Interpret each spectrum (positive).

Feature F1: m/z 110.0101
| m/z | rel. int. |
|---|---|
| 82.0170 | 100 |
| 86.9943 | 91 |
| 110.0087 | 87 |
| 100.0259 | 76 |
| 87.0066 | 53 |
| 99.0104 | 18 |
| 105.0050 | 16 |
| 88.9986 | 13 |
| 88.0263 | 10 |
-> Probably not a sample metabolite as such: magnesium adduct ion, MgC3H4NO2+. Eluted at 12 s.

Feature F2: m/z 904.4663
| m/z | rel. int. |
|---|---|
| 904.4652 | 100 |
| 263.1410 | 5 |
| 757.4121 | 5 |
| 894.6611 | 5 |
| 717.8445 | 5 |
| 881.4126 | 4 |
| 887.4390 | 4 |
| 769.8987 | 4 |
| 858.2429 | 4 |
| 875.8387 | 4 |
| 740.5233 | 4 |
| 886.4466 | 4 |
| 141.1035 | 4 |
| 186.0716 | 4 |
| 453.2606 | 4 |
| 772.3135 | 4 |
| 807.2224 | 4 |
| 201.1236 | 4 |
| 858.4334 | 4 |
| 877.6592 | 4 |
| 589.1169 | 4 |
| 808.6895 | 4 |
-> [M+H]+ of C44H61N11O10; probably [des-Arg(9)]-bradykinin, N=C(N)NCCCC(N)C(=O)N1CCCC1C(=O)N1CCCC1C(=O)NCC(=O)NC(Cc1ccccc1)C(=O)NC(CO)C(=O)N1CCCC1C(=O)NC(Cc1ccccc1)C(=O)O or a near isomer. Eluted at 161 s.

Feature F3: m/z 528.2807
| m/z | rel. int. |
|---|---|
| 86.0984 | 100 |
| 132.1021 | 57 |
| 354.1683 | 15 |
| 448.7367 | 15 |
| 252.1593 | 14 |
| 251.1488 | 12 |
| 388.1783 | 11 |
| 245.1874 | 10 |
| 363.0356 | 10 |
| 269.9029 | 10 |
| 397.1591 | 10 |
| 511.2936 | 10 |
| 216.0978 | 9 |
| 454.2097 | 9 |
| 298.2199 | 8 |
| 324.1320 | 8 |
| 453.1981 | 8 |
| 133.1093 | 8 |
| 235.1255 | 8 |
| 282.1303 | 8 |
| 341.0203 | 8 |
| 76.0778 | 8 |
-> By mass alone: 86.0984 C5H12N+, 76.0778 C3H10NO+. Commonly read as 86.0984 (leucine or isoleucine immonium), though other structures fit. No formula scored well. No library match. Eluted at 168 s.

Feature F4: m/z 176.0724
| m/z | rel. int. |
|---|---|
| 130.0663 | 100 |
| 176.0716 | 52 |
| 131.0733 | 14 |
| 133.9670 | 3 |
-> Ion formula probably C10H10NO2+. Eluted at 171 s.
Peak assignments: 130.0663 C9H8N+ loss of CH2O2; 176.0716 C10H10NO2+ precursor
Chance of each structure for C10H9NO2 [M+H]+: Indole-3-acetic acid, O=C(O)Cc1c[nH]c2ccccc12, p=14%; none of these, p=86%

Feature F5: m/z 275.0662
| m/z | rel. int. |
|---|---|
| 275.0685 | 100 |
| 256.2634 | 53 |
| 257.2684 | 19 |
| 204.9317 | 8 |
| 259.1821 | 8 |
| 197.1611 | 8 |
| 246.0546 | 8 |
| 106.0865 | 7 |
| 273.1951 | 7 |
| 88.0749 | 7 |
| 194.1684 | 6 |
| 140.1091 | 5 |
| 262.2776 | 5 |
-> By mass alone: 106.0865 C4H12NO2+, 88.0749 C4H10NO+. No formula scored well. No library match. Eluted at 220 s.

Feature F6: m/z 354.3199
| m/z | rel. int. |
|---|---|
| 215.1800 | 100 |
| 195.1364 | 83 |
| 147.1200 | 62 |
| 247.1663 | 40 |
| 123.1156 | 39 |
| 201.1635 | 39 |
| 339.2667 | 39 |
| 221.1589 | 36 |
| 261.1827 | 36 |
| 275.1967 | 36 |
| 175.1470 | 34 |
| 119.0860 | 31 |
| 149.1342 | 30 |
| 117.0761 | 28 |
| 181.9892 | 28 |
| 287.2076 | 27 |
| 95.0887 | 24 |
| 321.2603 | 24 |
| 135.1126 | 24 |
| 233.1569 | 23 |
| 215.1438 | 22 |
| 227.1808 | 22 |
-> By mass alone: 149.1342 C11H17+, 135.1126 C5H15N2O2+. No formula scored well. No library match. Eluted at 247 s.

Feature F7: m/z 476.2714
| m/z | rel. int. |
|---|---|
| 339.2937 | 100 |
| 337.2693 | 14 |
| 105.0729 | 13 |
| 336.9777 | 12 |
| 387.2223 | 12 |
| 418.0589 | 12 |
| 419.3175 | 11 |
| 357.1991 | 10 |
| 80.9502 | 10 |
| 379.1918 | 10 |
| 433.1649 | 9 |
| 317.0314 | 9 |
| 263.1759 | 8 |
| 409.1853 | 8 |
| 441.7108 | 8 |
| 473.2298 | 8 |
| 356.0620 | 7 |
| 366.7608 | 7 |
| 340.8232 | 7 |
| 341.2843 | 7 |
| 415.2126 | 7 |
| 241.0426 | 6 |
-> Ion formula probably C21H44NNaO7P+. This scan alone may not settle the call. Eluted at 261 s.

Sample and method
Species: Homo sapiens
Instrument: maXis
Study: DrugMetabolism
Keywords: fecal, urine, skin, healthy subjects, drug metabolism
